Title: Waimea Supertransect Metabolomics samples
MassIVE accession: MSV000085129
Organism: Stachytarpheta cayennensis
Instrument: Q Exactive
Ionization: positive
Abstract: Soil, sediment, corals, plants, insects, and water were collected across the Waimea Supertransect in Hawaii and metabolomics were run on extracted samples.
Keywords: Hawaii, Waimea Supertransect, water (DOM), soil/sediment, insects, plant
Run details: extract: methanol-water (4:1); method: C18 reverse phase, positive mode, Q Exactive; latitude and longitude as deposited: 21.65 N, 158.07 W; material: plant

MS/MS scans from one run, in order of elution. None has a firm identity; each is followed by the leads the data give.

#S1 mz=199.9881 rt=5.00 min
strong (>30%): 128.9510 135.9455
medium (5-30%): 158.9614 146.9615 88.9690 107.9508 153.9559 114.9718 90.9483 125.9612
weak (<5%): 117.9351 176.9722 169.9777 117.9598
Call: Likely inorganic or metal-containing ion. Confidence 0.80.

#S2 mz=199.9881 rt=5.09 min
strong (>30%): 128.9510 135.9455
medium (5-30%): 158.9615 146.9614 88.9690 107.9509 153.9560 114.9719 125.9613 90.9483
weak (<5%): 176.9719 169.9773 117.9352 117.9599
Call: Likely inorganic or metal-containing ion. Confidence 0.80.

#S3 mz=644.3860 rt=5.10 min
strong (>30%): 285.2426 [C17H33O3+]
medium (5-30%): 303.2531 [C17H35O4+] 211.2058 [C14H27O+] 95.0861 [C7H11+] 85.0291 [C4H5O2+] 109.1016 [C8H13+] 145.0497 [C6H9O4+] 91.0395 [C3H7O3+] 81.0705 [C6H9+] 97.0289 [C5H5O2+] 229.2160 127.0391 [C6H7O3+] 163.0603 [C6H11O5+]
weak (<5%): 85.1018 [C6H13+]
Call: Ion formula probably C29H58NO14+.

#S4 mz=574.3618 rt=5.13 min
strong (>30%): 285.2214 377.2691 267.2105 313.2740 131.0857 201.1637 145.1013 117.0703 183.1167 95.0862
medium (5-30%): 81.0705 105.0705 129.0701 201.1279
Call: Formula: undetermined. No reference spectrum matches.

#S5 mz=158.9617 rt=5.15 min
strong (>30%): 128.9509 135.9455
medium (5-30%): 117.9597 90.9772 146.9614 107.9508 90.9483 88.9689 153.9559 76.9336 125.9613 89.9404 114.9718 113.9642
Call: Likely inorganic or metal-containing ion. Confidence 0.80.

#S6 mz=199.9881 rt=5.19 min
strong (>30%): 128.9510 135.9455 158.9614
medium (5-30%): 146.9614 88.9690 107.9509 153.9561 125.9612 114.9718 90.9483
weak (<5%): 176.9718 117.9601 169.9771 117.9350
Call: Likely inorganic or metal-containing ion. Confidence 0.80.

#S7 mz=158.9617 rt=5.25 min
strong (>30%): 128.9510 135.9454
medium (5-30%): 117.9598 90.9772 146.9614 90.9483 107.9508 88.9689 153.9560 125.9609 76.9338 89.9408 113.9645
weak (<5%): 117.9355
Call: Likely inorganic or metal-containing ion. Confidence 0.80.

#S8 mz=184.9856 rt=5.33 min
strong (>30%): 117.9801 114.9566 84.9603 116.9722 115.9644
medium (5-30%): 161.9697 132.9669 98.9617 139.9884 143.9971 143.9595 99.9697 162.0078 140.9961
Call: Likely inorganic or metal-containing ion. Confidence 0.80.

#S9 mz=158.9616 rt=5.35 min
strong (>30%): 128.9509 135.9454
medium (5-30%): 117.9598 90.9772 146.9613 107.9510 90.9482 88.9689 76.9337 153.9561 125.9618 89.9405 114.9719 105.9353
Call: Likely inorganic or metal-containing ion. Confidence 0.80.

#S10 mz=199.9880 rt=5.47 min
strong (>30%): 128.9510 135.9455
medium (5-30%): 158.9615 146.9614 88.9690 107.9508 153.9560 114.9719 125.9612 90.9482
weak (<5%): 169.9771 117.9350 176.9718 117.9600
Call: Likely inorganic or metal-containing ion. Confidence 0.80.

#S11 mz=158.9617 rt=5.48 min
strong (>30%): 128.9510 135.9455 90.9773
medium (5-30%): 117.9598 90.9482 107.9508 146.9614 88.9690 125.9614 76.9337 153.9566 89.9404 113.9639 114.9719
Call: Likely inorganic or metal-containing ion. Confidence 0.80.

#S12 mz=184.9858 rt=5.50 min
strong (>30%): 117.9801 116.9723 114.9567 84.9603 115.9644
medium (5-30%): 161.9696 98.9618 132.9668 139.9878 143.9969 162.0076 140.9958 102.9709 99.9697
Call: Likely inorganic or metal-containing ion. Confidence 0.80.

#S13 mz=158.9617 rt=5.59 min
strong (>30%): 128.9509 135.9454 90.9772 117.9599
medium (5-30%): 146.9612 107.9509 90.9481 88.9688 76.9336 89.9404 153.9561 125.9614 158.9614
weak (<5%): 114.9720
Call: Likely inorganic or metal-containing ion. Confidence 0.80.

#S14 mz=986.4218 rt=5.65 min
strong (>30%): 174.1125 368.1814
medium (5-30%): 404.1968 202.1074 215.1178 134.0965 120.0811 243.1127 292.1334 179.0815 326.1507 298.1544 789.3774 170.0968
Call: Formula: undetermined. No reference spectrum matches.

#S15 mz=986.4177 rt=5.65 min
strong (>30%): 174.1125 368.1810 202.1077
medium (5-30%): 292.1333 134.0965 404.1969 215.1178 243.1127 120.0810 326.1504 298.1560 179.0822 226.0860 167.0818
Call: Formula: undetermined. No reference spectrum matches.

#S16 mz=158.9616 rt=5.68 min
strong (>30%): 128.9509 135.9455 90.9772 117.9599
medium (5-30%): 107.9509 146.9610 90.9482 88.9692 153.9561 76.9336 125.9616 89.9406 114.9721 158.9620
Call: Likely inorganic or metal-containing ion. Confidence 0.80.

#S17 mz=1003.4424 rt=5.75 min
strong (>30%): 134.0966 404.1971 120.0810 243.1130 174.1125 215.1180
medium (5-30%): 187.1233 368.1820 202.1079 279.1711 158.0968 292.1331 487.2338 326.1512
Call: Formula: undetermined. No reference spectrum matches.

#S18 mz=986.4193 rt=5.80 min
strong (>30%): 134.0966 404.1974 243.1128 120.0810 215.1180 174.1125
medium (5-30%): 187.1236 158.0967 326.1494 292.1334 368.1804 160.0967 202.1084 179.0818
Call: Formula: undetermined. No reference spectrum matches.

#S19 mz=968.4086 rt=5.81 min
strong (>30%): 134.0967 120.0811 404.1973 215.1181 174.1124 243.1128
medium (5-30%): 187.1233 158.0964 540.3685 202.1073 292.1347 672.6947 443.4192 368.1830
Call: Formula: undetermined. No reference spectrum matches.

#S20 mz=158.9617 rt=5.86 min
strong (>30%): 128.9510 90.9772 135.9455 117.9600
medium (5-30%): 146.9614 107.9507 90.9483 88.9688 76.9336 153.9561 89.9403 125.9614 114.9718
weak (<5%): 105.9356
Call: Likely inorganic or metal-containing ion. Confidence 0.80.

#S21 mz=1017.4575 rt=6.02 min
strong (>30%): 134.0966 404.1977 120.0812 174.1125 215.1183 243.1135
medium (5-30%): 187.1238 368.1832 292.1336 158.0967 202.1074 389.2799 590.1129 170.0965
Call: Formula: undetermined. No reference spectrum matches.

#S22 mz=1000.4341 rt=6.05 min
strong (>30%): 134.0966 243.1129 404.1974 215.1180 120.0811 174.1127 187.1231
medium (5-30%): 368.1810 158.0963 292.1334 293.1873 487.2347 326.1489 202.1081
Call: Formula: undetermined. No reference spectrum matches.

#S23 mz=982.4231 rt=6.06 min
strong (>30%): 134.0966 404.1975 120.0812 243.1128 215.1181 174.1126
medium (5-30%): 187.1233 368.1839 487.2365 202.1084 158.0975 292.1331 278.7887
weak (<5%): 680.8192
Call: Formula: undetermined. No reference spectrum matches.

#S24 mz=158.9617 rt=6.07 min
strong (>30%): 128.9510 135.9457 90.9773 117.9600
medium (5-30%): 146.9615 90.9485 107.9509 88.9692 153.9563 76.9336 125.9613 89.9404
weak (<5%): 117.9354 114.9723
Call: Likely inorganic or metal-containing ion. Confidence 0.80.

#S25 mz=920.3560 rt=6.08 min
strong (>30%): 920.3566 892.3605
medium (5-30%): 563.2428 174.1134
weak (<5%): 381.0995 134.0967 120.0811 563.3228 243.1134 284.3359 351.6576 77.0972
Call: Formula: undetermined. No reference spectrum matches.

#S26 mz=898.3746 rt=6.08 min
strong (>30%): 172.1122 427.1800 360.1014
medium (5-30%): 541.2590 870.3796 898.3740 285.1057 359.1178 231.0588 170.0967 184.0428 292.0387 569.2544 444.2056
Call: Formula: undetermined. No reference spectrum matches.

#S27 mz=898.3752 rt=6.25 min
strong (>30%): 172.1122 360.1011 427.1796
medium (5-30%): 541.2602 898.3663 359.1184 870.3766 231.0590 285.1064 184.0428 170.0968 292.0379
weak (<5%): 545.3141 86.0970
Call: Formula: undetermined. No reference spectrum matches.

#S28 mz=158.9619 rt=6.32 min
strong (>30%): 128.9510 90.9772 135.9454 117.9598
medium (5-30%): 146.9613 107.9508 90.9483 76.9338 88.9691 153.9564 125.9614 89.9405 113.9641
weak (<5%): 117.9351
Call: Likely inorganic or metal-containing ion. Confidence 0.80.

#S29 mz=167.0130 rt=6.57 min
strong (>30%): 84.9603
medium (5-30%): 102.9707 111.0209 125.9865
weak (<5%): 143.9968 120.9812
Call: Likely inorganic or metal-containing ion. Confidence 0.80.
